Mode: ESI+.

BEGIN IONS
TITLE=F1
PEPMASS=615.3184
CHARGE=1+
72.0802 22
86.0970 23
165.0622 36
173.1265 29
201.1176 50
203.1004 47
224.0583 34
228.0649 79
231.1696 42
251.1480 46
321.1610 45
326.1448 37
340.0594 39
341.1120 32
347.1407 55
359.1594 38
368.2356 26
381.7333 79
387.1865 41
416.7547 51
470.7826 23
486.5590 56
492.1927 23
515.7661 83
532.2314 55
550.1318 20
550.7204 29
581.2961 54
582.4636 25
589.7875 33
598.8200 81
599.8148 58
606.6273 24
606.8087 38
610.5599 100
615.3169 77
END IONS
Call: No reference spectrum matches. No formula scored well. Low-mass fragments fit 86.0970 C5H12N+, 72.0802 C4H10N+.

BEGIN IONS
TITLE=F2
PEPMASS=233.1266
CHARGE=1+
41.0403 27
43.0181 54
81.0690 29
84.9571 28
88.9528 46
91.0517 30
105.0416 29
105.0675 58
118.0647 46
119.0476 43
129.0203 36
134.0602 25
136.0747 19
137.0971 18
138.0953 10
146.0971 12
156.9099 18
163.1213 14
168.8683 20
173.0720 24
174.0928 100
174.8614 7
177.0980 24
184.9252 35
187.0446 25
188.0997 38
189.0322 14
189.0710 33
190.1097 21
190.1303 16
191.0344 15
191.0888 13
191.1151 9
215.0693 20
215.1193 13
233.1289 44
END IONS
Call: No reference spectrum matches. No formula scored well. Low-mass fragments fit 137.0971 C9H13O+, 118.0647 C8H8N+, 43.0181 C2H3O+.

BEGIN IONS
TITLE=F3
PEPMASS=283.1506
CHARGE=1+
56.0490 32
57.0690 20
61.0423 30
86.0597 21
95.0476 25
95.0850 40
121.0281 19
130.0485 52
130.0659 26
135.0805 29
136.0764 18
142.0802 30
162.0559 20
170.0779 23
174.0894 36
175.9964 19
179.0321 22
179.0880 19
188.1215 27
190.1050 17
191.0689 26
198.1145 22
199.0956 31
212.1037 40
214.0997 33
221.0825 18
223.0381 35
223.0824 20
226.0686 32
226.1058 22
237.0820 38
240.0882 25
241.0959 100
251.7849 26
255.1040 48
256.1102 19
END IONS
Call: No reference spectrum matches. No formula scored well. Low-mass fragments fit 95.0850 C7H11+, 86.0597 C4H8NO+, 57.0690 C4H9+, 56.0490 C3H6N+.

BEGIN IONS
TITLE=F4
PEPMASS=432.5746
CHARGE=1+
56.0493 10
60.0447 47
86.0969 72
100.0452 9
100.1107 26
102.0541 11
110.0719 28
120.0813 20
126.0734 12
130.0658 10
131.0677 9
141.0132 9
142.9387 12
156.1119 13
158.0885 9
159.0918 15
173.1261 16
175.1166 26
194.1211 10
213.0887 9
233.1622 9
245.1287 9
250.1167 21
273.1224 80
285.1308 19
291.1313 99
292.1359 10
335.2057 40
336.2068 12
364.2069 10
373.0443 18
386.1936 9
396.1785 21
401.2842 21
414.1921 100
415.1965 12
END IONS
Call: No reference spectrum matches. No formula scored well. Low-mass fragments fit 130.0658 C9H8N+, 120.0813 C8H10N+, 102.0541 C4H8NO2+, 86.0969 C5H12N+, 60.0447 C2H6NO+, 56.0493 C3H6N+.

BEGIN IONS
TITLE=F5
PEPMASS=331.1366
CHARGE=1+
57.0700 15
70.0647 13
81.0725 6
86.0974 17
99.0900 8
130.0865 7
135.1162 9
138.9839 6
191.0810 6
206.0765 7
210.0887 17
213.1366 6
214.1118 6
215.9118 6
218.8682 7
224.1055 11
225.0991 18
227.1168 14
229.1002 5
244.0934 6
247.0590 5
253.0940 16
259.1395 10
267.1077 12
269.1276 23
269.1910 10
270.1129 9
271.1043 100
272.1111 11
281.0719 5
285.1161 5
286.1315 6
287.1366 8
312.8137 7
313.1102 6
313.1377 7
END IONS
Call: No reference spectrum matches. No formula scored well. Low-mass fragments fit 135.1162 C10H15+, 86.0974 C5H12N+, 70.0647 C4H8N+, 57.0700 C4H9+.

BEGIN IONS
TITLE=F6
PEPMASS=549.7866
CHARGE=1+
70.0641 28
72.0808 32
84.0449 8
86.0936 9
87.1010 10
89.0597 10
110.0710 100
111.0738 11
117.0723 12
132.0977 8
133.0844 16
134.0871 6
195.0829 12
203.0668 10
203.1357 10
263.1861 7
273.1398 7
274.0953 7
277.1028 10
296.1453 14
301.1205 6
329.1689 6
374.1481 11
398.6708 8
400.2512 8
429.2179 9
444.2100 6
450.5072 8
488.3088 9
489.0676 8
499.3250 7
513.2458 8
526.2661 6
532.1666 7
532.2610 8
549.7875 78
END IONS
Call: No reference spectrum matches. No formula scored well. Low-mass fragments fit 89.0597 C4H9O2+, 84.0449 C4H6NO+, 72.0808 C4H10N+, 70.0641 C4H8N+.

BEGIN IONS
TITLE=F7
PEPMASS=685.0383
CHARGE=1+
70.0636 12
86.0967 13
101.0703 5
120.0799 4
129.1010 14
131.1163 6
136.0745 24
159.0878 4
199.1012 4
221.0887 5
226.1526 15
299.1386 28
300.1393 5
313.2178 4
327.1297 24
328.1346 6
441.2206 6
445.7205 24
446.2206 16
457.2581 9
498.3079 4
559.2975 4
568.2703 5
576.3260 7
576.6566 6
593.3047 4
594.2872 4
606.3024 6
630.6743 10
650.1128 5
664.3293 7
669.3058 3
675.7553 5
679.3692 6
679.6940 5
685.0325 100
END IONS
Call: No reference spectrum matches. No formula scored well. Low-mass fragments fit 101.0703 C4H9N2O+, 86.0967 C5H12N+.

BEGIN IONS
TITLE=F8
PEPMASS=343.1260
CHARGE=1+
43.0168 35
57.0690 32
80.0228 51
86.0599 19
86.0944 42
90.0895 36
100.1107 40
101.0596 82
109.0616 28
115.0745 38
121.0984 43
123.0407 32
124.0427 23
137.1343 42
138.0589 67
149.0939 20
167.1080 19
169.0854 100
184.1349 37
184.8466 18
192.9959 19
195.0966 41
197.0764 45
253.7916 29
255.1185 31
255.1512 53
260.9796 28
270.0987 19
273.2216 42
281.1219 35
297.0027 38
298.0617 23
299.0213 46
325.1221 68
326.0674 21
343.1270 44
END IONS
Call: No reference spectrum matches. No formula scored well. Low-mass fragments fit 86.0599 C4H8NO+, 57.0690 C4H9+, 43.0168 C2H3O+.

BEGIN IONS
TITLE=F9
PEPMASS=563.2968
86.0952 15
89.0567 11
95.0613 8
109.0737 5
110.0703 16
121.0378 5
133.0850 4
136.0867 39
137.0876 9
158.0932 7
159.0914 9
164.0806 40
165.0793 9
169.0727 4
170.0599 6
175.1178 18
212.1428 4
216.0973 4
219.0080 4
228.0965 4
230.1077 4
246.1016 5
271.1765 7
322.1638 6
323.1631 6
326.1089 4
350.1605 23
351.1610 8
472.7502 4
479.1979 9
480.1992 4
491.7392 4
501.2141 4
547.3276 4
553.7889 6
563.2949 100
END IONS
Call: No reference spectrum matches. No formula scored well. Low-mass fragments fit 159.0914 C10H11N2+, 95.0613 C5H7N2+, 86.0952 C5H12N+.

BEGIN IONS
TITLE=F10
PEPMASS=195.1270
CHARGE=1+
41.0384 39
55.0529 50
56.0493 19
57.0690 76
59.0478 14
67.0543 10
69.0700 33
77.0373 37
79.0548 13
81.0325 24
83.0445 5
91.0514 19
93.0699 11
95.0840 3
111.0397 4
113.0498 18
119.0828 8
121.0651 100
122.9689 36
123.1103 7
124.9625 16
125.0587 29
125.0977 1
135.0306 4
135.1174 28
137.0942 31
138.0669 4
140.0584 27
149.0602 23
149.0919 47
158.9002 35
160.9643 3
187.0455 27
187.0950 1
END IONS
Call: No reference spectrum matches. No formula scored well. Low-mass fragments fit 135.1174 C10H15+.

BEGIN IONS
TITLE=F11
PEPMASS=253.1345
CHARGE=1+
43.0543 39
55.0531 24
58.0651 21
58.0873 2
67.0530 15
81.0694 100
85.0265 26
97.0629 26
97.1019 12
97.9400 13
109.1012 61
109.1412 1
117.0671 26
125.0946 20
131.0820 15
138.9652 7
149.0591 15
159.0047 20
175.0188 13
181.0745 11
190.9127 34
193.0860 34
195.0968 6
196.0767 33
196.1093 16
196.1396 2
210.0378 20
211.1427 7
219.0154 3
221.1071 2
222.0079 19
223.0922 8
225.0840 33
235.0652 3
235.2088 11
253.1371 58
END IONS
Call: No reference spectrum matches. Tentative formulas, best first: C16H17N2O+ 0.33. Low-mass fragments fit 109.1012 C8H13+, 97.1019 C7H13+, 81.0694 C6H9+, 58.0651 C3H8N+, 55.0531 C4H7+, 43.0543 C3H7+.

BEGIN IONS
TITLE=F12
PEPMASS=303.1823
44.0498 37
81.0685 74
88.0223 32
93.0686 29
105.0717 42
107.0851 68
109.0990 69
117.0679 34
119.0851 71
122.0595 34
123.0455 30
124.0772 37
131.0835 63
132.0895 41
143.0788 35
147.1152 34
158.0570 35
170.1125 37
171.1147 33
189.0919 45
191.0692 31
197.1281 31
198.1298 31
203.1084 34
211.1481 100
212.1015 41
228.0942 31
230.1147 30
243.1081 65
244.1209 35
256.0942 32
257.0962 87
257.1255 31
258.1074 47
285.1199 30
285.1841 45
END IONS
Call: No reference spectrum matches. No formula scored well. Low-mass fragments fit 119.0851 C9H11+, 107.0851 C8H11+, 44.0498 C2H6N+.

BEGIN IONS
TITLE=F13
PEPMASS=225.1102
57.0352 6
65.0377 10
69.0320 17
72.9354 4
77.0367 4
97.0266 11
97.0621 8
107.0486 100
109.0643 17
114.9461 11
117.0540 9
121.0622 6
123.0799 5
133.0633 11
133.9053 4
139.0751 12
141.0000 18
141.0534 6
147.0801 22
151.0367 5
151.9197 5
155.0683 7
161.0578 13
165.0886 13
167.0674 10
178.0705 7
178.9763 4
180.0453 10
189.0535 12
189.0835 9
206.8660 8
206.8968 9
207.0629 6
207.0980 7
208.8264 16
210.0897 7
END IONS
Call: Tentative composition C10H18NaO4+. This spectrum alone may not be enough to confirm it. Estimated probability 0.68.
Annotated peaks: 65.0377 C5H5+; 69.0320 C2H6NaO+; 97.0266 C3H6NaO2+; 97.0621 C4H10NaO+; 107.0486 C7H7O+; 109.0643 C7H9O+; 117.0540 C5H9O3+; 121.0622 C6H10NaO+; 123.0799 C8H11O+; 133.0633 C7H10NaO+ (loss of C3H8O3); 139.0751 C8H11O2+ (loss of C2H7NaO2); 141.0534 C7H9O3+ (loss of C3H9NaO); 147.0801 C10H11O+ (loss of H7NaO3); 151.0367 C6H8NaO3+ (loss of C4H10O); 155.0683 C6H12NaO3+ (loss of C4H6O); 165.0886 C8H14NaO2+ (loss of C2H4O2); 167.0674 C7H12NaO3+ (loss of C3H6O); 207.0980 C10H16NaO3+ (loss of H2O)

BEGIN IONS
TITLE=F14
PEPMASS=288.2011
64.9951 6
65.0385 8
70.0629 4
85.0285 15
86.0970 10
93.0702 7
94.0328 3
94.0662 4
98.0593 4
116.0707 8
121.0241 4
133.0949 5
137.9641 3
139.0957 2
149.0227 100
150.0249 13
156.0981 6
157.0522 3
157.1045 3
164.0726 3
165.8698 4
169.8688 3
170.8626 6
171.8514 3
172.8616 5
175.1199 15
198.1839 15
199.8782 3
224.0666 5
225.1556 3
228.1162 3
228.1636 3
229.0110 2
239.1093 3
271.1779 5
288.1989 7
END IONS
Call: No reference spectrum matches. No formula scored well. Low-mass fragments fit 116.0707 C5H10NO2+, 86.0970 C5H12N+, 85.0285 C4H5O2+, 65.0385 C5H5+.

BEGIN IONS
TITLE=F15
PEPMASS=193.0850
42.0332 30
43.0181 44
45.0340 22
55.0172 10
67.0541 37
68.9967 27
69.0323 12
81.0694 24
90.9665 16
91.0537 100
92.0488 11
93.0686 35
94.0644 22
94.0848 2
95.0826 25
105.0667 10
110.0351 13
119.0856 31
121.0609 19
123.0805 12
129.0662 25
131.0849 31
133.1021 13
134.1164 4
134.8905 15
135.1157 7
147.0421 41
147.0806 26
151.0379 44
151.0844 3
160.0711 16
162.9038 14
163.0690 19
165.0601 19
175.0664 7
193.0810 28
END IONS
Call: Tentative composition C11H13O3+. Estimated probability 0.57.
Annotated peaks: 43.0181 C2H3O+; 45.0340 C2H5O+; 55.0172 C3H3O+; 67.0541 C5H7+; 68.9967 C3HO2+; 69.0323 C4H5O+; 81.0694 C6H9+; 91.0537 C7H7+; 93.0686 C7H9+; 110.0351 C6H6O2+•; 119.0856 C9H11+ (loss of C2H2O3); 123.0805 C8H11O+ (loss of C3H2O2); 131.0849 C10H11+ (loss of CH2O3); 147.0806 C10H11O+ (loss of CH2O2); 151.0379 C8H7O3+ (loss of C3H6)

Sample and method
Organism or sample type: Homo sapiens
MS platform: 6545 Q-TOF LC/MS
Study: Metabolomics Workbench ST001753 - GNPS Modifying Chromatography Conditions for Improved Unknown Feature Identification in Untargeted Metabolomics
